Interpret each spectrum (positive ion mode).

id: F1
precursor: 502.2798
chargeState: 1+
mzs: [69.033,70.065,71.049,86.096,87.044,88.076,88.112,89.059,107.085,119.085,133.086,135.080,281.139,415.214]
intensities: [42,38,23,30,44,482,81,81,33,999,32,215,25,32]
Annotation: Fragments with one fitting formula: 135.080 C9H11O+, 119.085 C9H11+, 89.059 C4H9O2+, 88.112 C5H14N+, 88.076 C4H10NO+. Tentative formulas, best first: C28H40NO7+, score 0.33. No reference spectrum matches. tR 9.2 min.

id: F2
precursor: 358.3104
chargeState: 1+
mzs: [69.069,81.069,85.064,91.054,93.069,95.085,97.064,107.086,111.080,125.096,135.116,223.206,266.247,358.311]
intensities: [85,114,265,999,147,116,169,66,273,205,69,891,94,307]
label: ["C5H9+","C6H9+","C5H9O+","C7H7+","C7H9+","C7H11+","C6H9O+","C8H11+","C7H11O+","C8H13O+","C10H15+","C15H27O+","C17H32NO+ (C7H8 lost)","C24H40NO+ precursor"]
Annotation: Tentative composition C24H40NO+. This ion alone may not settle the call. tR 9.2 min.

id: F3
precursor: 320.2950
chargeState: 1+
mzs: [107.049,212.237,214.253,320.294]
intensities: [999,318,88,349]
label: ["C7H7O+","C14H30N+","C14H32N+","C21H38NO+ precursor"]
Annotation: [M]+ of C21H38NO; probably dodecyl-[(3-hydroxyphenyl)methyl]-dimethylazanium, CCCCCCCCCCCC[N+](C)(C)Cc1cccc(O)c1 or a near isomer. Likely class: Benzene and substituted derivatives. tR 9.1 min.
Possible structures for C21H38NO [M]+ (probability): dodecyl-[(3-hydroxyphenyl)methyl]-dimethylazanium, CCCCCCCCCCCC[N+](C)(C)Cc1cccc(O)c1: 0.77; other: 0.23

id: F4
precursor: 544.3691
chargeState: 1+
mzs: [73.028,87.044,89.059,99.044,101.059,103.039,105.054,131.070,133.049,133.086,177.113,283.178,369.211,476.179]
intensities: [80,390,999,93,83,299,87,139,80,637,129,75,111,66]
label: ["C3H5O2+","C4H7O2+","C4H9O2+","C5H7O2+","C5H9O2+","C4H7O3+","C4H9O3+","C6H11O3+","C5H9O4+","C6H13O3+","C8H17O4+",null,"C16H33O9+",null]
Annotation: Ion C25H54NO11+, likely [M+NH4]+ of C25H50O11; structure open. tR 8.9 min.

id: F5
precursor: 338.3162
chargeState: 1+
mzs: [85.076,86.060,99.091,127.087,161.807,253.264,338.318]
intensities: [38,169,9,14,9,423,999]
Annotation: Fragments with one fitting formula: 86.060 C4H8NO+, 85.076 C4H9N2+. Tentative formulas, best first: C20H40N3O+, score 0.17. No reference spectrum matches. tR 8.8 min.

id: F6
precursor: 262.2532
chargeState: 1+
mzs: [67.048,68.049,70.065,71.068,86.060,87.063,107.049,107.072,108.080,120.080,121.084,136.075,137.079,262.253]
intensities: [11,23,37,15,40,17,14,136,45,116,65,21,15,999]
label: [null,"C4H6N+","C4H8N+",null,null,null,null,"C7H9N+•","C7H10N+","C8H10N+",null,null,null,"C18H32N+ precursor"]
Annotation: Ion C18H32N+, likely [M+H]+ of C18H31N; structure open. tR 9.2 min.

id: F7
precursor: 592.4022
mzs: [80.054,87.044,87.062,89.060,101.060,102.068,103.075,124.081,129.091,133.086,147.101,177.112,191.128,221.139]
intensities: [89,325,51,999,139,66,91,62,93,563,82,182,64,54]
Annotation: Fragments with one fitting formula: 147.101 C7H15O3+, 133.086 C6H13O3+, 129.091 C7H13O2+, 103.075 C5H11O2+, 101.060 C5H9O2+, 89.060 C4H9O2+, 87.044 C4H7O2+. Commonly read as 133.086 (polyethylene glycol unit), 89.060 (polyethylene glycol unit), though other structures fit. No formula scored well. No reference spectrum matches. tR 9.2 min.

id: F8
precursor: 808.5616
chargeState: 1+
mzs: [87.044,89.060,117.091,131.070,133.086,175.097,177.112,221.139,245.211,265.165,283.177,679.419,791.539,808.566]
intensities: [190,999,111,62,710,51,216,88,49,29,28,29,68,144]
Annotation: Fragments with one fitting formula: 133.086 C6H13O3+, 131.070 C6H11O3+, 117.091 C6H13O2+, 89.060 C4H9O2+, 87.044 C4H7O2+. Commonly read as 133.086 (polyethylene glycol unit), 89.060 (polyethylene glycol unit), though other structures fit. No formula scored well. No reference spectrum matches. tR 9.3 min.

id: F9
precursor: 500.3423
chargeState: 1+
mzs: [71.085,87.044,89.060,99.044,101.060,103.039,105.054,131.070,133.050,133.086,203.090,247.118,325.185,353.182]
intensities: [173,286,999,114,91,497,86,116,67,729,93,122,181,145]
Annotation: Fragments with one fitting formula: 133.086 C6H13O3+, 133.050 C5H9O4+, 131.070 C6H11O3+, 105.054 C4H9O3+, 103.039 C4H7O3+, 101.060 C5H9O2+, 99.044 C5H7O2+, 89.060 C4H9O2+, 87.044 C4H7O2+, 71.085 C5H11+. Commonly read as 133.086 (polyethylene glycol unit), 89.060 (polyethylene glycol unit), though other structures fit. Tentative formulas, best first: C23H50NO10+, score 0.15. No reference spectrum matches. tR 8.9 min.

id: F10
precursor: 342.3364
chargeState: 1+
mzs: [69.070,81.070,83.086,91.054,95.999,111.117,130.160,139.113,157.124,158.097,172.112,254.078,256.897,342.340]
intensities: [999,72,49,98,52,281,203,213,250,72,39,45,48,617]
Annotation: Fragments with one fitting formula: 91.054 C7H7+, 81.070 C6H9+, 69.070 C5H9+. Tentative formulas, best first: C21H44NO2+, score 0.31. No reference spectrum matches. tR 8.9 min.

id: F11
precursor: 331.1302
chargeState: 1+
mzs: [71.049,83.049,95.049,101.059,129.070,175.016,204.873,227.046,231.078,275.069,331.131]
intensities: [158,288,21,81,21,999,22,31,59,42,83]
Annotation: Fragments with one fitting formula: 101.059 C5H9O2+, 83.049 C5H7O+, 71.049 C4H7O+. Tentative formulas, best first: C15H24O6P+, score 0.22; C20H20NaO3+, score 0.09. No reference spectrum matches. tR 9.2 min.

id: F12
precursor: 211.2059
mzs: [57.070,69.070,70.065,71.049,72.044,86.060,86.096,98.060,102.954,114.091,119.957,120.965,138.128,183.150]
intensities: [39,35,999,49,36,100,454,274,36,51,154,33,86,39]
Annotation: Fragments with one fitting formula: 138.128 C9H16N+. No formula scored well. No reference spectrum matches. tR 9.2 min.

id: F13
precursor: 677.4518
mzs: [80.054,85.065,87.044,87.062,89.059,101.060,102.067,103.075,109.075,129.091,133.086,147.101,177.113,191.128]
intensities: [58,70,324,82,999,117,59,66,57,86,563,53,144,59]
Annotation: Fragments with one fitting formula: 147.101 C7H15O3+, 133.086 C6H13O3+, 129.091 C7H13O2+, 103.075 C5H11O2+, 101.060 C5H9O2+, 89.059 C4H9O2+, 87.044 C4H7O2+, 85.065 C5H9O+. Commonly read as 133.086 (polyethylene glycol unit), 89.059 (polyethylene glycol unit), though other structures fit. No formula scored well. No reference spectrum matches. tR 8.9 min.

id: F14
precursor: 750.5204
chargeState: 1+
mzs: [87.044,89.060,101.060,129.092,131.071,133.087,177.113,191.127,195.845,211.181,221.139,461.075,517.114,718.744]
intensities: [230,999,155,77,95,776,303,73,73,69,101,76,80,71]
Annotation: Fragments with one fitting formula: 101.060 C5H9O2+, 89.060 C4H9O2+, 87.044 C4H7O2+. Commonly read as 89.060 (polyethylene glycol unit), though other structures fit. No formula scored well. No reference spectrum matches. tR 9.1 min.

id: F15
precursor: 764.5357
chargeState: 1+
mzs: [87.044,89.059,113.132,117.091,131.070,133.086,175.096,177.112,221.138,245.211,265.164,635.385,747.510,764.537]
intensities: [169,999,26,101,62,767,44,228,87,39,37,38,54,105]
label: ["C4H7O2+","C4H9O2+",null,"C6H13O2+","C6H11O3+","C6H13O3+","C8H15O4+","C8H17O4+","C10H21O5+",null,null,null,"C36H75O15+ (NH3 lost)","C36H78NO15+ precursor"]
Annotation: Tentative composition C36H78NO15+. tR 9.3 min.
Possible structures for C36H74O15 [M+NH4]+ (probability): CCCCCCCCOCCOCCOCCOCCOCCOCCOCCOCCOCCOCCOCCOCCOCCOCCO: 0.43; other: 0.57

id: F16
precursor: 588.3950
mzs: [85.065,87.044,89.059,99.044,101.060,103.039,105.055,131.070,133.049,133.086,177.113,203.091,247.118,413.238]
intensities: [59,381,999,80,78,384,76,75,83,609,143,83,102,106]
label: ["C5H9O+","C4H7O2+","C4H9O2+","C5H7O2+","C5H9O2+","C4H7O3+","C4H9O3+","C6H11O3+","C5H9O4+","C6H13O3+","C8H17O4+","C9H15O5+","C11H19O6+","C18H37O10+"]
Annotation: Ion C27H58NO12+, likely [M+NH4]+ of C27H54O12; structure open. tR 8.9 min.
Possible structures for C27H54O12 [M+NH4]+ (probability): CC(C)OCCOCCOCCOCCOCCOCCOCCOCCOCCOCC(=O)OC(C)(C)C: 0.18; other: 0.82

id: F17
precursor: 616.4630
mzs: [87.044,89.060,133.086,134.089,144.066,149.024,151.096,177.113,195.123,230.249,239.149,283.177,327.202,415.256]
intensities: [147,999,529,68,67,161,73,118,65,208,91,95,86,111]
label: ["C4H7O2+","C4H9O2+","C6H13O3+",null,null,"C8H5O3+","C6H15O4+","C8H17O4+","C8H19O5+",null,"C10H23O6+",null,"C14H31O8+",null]
Annotation: Tentatively CCCCCCCCCCOCCOCCOCCOCCOCCOCCOCCOCCOCCOCCO or a related isomer (C30H62O11, [M+NH4]+). A better scan would help confirm this. tR 9.1 min.
Possible structures for C30H62O11 [M+NH4]+ (probability): CCCCCCCCCCOCCOCCOCCOCCOCCOCCOCCOCCOCCOCCO: 0.56; other: 0.44

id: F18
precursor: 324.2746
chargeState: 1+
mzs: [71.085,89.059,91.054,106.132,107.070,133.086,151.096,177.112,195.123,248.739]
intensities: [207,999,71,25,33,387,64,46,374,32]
label: ["C5H11+","C4H9O2+","C7H7+",null,null,"C6H13O3+","C6H15O4+","C8H17O4+","C8H19O5+",null]
Annotation: [M+NH4]+ of C16H34O5; best candidate, uncertain: CCCCCCCCOCCOCCOCCOCCO. tR 9.3 min.
Possible structures for C16H34O5 [M+NH4]+ (probability): CCCCCCCCOCCOCCOCCOCCO: 0.62; other: 0.38

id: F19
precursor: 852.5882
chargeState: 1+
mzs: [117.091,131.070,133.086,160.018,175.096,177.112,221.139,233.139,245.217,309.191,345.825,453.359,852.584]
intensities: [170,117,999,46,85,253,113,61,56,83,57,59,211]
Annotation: Fragments with one fitting formula: 133.086 C6H13O3+, 131.070 C6H11O3+, 117.091 C6H13O2+. Commonly read as 133.086 (polyethylene glycol unit), though other structures fit. No formula scored well. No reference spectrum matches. tR 9.3 min.

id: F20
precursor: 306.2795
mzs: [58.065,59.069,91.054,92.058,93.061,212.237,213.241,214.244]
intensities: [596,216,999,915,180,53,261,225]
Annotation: Tentative composition C20H36NO+. This ion alone may not settle the call. tR 9.3 min.

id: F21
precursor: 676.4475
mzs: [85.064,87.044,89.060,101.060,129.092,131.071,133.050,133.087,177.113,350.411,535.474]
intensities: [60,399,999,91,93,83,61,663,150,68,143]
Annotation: Fragments with one fitting formula: 101.060 C5H9O2+, 89.060 C4H9O2+, 87.044 C4H7O2+. Commonly read as 89.060 (polyethylene glycol unit), though other structures fit. No formula scored well. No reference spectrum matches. tR 8.9 min.

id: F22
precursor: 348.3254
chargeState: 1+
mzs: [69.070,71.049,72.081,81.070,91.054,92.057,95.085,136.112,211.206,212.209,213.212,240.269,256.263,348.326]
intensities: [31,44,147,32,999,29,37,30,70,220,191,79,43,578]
label: [null,"C4H7O+","C4H10N+",null,"C7H7+",null,null,null,"C14H27O+",null,null,"C16H34N+","C16H34NO+ (C7H8 lost)","C23H42NO+ precursor"]
Annotation: Ion C23H42NO+, likely [M]+ of C23H42NO; structure open. tR 9.2 min.

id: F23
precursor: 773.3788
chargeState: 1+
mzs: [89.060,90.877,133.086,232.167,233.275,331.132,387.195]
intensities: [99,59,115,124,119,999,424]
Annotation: Fragments with one fitting formula: 133.086 C6H13O3+, 89.060 C4H9O2+. No formula scored well. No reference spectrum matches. tR 9.2 min.

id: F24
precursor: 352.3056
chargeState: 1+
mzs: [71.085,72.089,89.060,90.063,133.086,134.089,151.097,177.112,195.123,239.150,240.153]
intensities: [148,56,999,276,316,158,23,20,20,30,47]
label: ["C5H11+",null,null,null,null,null,null,null,null,null,null]
Annotation: Tentative composition C18H42NO5+. tR 9.3 min.
Possible structures for C18H38O5 [M+NH4]+ (probability): 2-[2-[2-(2-decoxyethoxy)ethoxy]ethoxy]ethanol, CCCCCCCCCCOCCOCCOCCOCCO: 0.13; 2-[2-[2-(2-decan-2-yloxyethoxy)ethoxy]ethoxy]ethanol, CCCCCCCCC(C)OCCOCCOCCOCCO: 0.05; 2-[2-[2-[2-(4-ethyloctoxy)ethoxy]ethoxy]ethoxy]ethanol, CCCCC(CC)CCCOCCOCCOCCOCCO: 0.04; 2-[2-[2-[2-(3-methylnonoxy)ethoxy]ethoxy]ethoxy]ethanol, CCCCCCC(C)CCOCCOCCOCCOCCO: 0.04; other: 0.74

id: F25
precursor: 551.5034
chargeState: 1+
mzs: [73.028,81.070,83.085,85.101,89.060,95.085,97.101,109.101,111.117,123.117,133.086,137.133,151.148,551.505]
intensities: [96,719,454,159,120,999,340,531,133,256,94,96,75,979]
label: ["C3H5O2+","C6H9+","C6H11+","C6H13+",null,"C7H11+","C7H13+","C8H13+","C8H15+","C9H15+",null,"C10H17+","C11H19+","C35H67O4+ precursor"]
Annotation: Tentative composition C35H67O4+. tR 9.1 min.

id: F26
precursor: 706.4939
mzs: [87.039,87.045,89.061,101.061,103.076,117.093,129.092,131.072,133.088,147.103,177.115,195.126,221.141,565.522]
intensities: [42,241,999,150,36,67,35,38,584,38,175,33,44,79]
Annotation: Tentative composition C33H72NO14+. A better scan would help confirm this. tR 9.1 min.

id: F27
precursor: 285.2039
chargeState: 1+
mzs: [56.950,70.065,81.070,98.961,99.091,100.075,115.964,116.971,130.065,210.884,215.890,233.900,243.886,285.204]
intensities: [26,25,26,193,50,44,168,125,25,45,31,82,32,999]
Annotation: Fragments with one fitting formula: 81.070 C6H9+, 70.065 C4H8N+. No formula scored well. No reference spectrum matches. tR 9.2 min.

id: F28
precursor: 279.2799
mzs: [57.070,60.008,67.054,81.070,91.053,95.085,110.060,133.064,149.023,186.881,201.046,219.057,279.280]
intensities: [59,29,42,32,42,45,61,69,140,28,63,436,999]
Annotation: Tentative composition C18H35N2+. This ion alone may not settle the call. tR 9.1 min.

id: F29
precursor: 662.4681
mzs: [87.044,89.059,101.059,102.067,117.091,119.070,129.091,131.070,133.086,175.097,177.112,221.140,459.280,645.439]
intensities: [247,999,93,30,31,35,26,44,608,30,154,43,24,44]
label: ["C4H7O2+","C4H9O2+","C5H9O2+",null,null,null,null,"C6H11O3+","C6H13O3+",null,"C8H17O4+",null,null,null]
Annotation: Ion C31H68NO13+, likely [M+NH4]+ of C31H64O13; structure open. tR 8.9 min.
Possible structures for C31H64O13 [M+NH4]+ (probability): CCCCCCCOCCOCCOCCOCCOCCOCCOCCOCCOCCOCCOCCOCCO: 0.19; CC(CO)OCC(C)OCC(C)OCC(C)OCC(C)OCC(C)OCC(C)OCCOCCOCCOCCOCCO (in silico): 0.07; other: 0.74

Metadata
Source: Escherichia coli
Mass spectrometer: Orbitrap ID-X
Study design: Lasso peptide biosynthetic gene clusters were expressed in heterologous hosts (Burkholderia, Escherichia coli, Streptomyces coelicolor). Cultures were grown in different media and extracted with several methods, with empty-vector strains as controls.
Sample: extract: butanol; method: Orbitrap ID-X LC-MS/MS
Data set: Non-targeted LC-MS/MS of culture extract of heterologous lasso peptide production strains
